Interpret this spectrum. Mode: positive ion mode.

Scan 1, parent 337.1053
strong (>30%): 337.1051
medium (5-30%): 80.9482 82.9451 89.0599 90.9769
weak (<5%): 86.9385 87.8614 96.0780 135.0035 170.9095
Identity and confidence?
Ion formula probably C18H18NaO5+. Another ion of the same compound would help confirm this. Retention 5.0 min.

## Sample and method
MS platform: Q Exactive
This injection: run type: blank
Title: U19 T1000 Serum Untargeted Metabolomics
